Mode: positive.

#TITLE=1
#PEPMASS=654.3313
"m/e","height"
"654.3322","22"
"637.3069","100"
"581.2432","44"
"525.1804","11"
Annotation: [M+NH4]+ of C33H50O8P2; best candidate, uncertain: CC(C)(C)c1ccc(OP2(=O)OCC3(CO2)COP(=O)(Oc2ccc(C(C)(C)C)cc2C(C)(C)C)OC3)c(C(C)(C)C)c1. Retention time: 159 s.
Chance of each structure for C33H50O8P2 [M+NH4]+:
  63% CC(C)(C)c1ccc(OP2(=O)OCC3(CO2)COP(=O)(Oc2ccc(C(C)(C)C)cc2C(C)(C)C)OC3)c(C(C)(C)C)c1
  37% not listed
Peaks:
  654.3322 = C33H54NO8P2+ precursor
  637.3069 = C33H51O8P2+
  581.2432 = C29H43O8P2+
  525.1804 = C25H35O8P2+

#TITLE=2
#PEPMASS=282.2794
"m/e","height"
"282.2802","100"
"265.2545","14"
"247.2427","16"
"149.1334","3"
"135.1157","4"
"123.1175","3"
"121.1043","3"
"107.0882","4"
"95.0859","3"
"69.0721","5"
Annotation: Ion formula C18H36NO+; adduct and structure open. Retention time: 160 s.

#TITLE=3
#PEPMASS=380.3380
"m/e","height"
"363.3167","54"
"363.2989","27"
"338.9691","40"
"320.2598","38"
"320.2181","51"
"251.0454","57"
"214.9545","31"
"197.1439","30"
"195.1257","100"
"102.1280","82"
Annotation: Best ion formula, uncertain: C20H46NO5+. Retention time: 161 s.

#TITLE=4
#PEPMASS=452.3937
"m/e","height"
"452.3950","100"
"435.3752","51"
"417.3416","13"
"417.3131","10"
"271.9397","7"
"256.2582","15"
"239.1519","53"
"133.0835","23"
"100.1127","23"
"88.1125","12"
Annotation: Best ion formula, uncertain: C24H54NO6+. Retention time: 161 s.

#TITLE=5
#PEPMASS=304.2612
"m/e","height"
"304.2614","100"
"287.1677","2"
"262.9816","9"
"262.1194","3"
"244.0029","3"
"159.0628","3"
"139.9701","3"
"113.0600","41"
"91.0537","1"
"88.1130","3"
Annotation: Ion formula C18H35NNaO+; adduct and structure open. Another ion of the same compound would help confirm this. Retention time: 163 s.

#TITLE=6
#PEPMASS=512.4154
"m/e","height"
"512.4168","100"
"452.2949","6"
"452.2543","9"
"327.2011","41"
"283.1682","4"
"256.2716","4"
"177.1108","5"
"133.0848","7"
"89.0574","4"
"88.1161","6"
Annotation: [M+NH4]+ of C26H54O8; a weak lead is Dodecylheptaglycol, CCCCCCCCCCCCOCCOCCOCCOCCOCCOCCOCCO or something close to it. Retention time: 163 s.
Chance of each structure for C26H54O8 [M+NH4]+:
  39% Dodecylheptaglycol, CCCCCCCCCCCCOCCOCCOCCOCCOCCOCCOCCO
  61% not listed
Peaks:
  512.4168 = C26H58NO8+ precursor
  327.2011 = C14H31O8+

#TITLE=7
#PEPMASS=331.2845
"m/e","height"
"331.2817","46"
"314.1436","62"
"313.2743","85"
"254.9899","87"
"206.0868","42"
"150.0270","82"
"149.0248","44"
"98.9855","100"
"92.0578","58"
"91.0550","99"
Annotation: Best ion formula, uncertain: C19H39O4+. Some main peaks are unassigned, so the spectrum may be mixed. Retention time: 166 s.

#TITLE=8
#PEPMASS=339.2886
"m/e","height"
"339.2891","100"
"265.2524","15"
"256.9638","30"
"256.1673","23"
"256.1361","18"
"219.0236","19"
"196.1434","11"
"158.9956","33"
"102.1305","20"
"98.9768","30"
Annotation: Unknown. Retention time: 166 s.

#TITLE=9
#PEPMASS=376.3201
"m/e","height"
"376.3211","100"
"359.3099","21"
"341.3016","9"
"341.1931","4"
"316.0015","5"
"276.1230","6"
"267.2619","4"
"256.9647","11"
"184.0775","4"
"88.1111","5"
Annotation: Best ion formula, uncertain: C22H43NNaO2+. Another ion of the same compound would help confirm this. Retention time: 167 s.

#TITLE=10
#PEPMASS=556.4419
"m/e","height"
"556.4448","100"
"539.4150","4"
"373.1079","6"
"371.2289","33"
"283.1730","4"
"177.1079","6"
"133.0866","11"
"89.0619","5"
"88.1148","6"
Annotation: Ion C28H62NO9+, likely [M+NH4]+ of C28H58O9; structure open. Likely class: Organooxygen compounds. A better scan would help confirm this. Retention time: 167 s.
Chance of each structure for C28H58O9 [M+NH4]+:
  41% Octaethylene glycol monododecyl ether, CCCCCCCCCCCCOCCOCCOCCOCCOCCOCCOCCOCCO
  3% CCCCCCOCCOCCOCCOCCOCCOCCOCCOCCOCCCCCC
  56% not listed
Peaks:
  556.4448 = C28H62NO9+ precursor
  539.4150 = C28H59O9+
  371.2289 = C16H35O9+
  133.0866 = C6H13O3+

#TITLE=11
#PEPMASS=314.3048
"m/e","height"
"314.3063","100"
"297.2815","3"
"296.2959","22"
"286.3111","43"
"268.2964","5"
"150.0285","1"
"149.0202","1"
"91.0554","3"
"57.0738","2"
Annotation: Ion C19H40NO2+, likely [M+H]+ of C19H39NO2; structure open. Retention time: 170 s.
Peaks:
  314.3063 = C19H40NO2+ precursor
  296.2959 = C19H38NO+
  286.3111 = C18H40NO+

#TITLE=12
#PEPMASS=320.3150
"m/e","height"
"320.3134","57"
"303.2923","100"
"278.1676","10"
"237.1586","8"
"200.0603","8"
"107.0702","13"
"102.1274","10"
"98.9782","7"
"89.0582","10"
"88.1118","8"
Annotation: Low-mass fragments fit 107.0702 C4H11O3+, 102.1274 C6H16N+, 88.1118 C5H14N+. Retention time: 171 s.

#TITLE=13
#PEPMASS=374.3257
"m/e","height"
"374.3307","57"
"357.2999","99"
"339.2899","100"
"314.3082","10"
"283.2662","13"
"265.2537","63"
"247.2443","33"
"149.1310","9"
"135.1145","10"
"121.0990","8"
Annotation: Candidate ion formulas, none certain: C21H44NO4+, score 0.91. The first would be C21H40O4 as [M+NH4]+. Under C21H44NO4+: fragments: 357.2999 C21H41O4+, 339.2899 C21H39O3+, 265.2537 C18H33O+. Neutral losses: NH3 to 357.2999, H2O + NH3 to 339.2899. Retention time: 171 s.

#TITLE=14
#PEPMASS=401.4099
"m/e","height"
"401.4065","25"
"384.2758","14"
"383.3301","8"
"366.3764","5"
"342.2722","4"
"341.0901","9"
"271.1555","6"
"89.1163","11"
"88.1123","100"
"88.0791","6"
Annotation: Best ion formula, uncertain: C24H53N2O2+. Another ion of the same compound would help confirm this. Retention time: 171 s.
Peaks:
  401.4065 = C24H53N2O2+ precursor
  88.1123 = C5H14N+

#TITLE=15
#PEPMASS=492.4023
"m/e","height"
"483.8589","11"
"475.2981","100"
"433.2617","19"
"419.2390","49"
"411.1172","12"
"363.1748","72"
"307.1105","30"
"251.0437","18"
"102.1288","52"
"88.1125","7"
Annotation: Low-mass fragments fit 88.1125 C5H14N+. Retention time: 172 s.

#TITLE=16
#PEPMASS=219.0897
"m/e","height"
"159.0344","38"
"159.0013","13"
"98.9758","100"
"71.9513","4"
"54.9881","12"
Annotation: Reads as metal adduct ion. Retention time: 173 s.

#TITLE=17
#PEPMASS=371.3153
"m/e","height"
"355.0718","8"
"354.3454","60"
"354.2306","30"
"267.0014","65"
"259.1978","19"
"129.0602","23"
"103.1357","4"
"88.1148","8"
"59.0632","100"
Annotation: Reads as siloxane background ion. A better scan would help confirm this. Retention time: 173 s.

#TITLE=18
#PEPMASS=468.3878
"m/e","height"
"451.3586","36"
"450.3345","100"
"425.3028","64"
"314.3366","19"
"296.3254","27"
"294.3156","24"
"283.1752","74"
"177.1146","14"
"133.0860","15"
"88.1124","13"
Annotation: Ion formula C24H54NO7+; adduct and structure open. A better scan would help confirm this. Retention time: 174 s.

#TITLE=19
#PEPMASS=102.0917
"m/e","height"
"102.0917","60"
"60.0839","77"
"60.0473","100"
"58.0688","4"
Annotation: Best ion formula, uncertain: C5H12NO+. Retention time: 176 s.

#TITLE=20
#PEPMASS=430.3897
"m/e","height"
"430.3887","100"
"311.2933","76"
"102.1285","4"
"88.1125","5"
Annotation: Best ion formula, uncertain: C25H52NO4+. A better scan would help confirm this. Retention time: 176 s.
Peaks:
  430.3887 = C25H52NO4+ precursor
  311.2933 = C20H39O2+
  102.1285 = C6H16N+
  88.1125 = C5H14N+

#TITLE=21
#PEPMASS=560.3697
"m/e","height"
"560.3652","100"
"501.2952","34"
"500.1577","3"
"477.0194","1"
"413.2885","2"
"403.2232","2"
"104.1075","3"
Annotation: Ion C27H56NNaO7P+, likely [M+Na]+ of C27H56NO7P; structure open. Likely class: Glycerophospholipids. Retention time: 177 s.
Peaks:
  560.3652 = C27H56NNaO7P+ precursor
  501.2952 = C24H47NaO7P+
  403.2232 = C18H37NaO6P+
  104.1075 = C5H14NO+

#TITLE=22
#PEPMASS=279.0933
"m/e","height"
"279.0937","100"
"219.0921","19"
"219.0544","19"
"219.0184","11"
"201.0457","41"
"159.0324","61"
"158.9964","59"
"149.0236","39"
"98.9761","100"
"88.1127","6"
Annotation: Ion formula C18H16OP+; adduct and structure open. Some main peaks are unassigned, so the spectrum may be mixed. Retention time: 178 s.

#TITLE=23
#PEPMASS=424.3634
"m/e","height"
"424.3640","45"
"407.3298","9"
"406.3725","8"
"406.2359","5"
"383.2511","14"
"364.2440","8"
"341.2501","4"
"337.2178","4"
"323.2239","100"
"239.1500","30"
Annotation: Ion formula C22H50NO6+; adduct and structure open. A better scan would help confirm this. Some main peaks are unassigned, so the spectrum may be mixed. Retention time: 181 s.

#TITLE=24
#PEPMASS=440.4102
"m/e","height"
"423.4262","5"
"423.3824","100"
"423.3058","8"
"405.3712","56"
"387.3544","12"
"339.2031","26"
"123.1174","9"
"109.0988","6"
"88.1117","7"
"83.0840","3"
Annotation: Candidate ion formulas, none certain: C27H54NO3+, score 0.90. Under C27H54NO3+: fragment formulas: 423.3824 C27H51O3+, 405.3712 C27H49O2+, 123.1174 C9H15+, 88.1117 C5H14N+. Neutral losses: NH3 to 423.3824, H2O + NH3 to 405.3712. Retention time: 181 s.

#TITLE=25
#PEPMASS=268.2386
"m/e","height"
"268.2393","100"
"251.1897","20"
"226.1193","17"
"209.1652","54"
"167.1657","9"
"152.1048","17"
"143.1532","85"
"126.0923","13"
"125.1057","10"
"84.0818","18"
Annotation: Neutral losses: C3H9N to 209.1652. Low-mass fragments fit 126.0923 C7H12NO+. Retention time: 183 s.

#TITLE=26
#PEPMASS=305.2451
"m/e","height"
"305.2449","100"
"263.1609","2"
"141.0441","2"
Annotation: Ion formula C18H34NaO2+; adduct and structure open. Another ion of the same compound would help confirm this. Retention time: 184 s.

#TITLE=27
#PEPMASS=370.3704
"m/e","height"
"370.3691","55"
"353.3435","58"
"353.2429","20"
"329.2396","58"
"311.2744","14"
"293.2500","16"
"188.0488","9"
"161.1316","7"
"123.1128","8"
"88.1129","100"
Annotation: Best ion formula, uncertain: C23H48NO2+. A better scan would help confirm this. Retention time: 184 s.
Peaks:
  370.3691 = C23H48NO2+ precursor
  353.3435 = C23H45O2+
  161.1316 = C12H17+
  88.1129 = C5H14N+

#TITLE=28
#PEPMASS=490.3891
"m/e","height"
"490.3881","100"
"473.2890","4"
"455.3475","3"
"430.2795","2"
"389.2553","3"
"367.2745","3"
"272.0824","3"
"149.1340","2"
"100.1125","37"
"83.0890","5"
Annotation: Best ion formula, uncertain: C30H52NO4+. Retention time: 185 s.
Peaks:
  490.3881 = C30H52NO4+ precursor
  100.1125 = C6H14N+

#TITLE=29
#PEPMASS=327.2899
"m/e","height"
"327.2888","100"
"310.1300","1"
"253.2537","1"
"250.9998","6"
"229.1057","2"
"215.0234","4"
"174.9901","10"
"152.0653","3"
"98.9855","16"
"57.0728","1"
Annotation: Best ion formula, uncertain: C20H39O3+. A better scan would help confirm this. Retention time: 186 s.

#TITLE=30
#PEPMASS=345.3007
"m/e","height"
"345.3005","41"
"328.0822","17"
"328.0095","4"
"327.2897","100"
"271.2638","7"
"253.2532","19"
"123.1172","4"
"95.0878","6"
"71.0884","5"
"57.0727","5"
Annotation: Tentatively the lipid MG 17:0 (C20H40O4, [M+H]+). Retention time: 186 s.
Peaks:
  345.3005 = C20H41O4+ precursor
  327.2897 = C20H39O3+
  271.2638 = C17H35O2+
  253.2532 = C17H33O+

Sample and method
This injection: run type: pooled QC
Title: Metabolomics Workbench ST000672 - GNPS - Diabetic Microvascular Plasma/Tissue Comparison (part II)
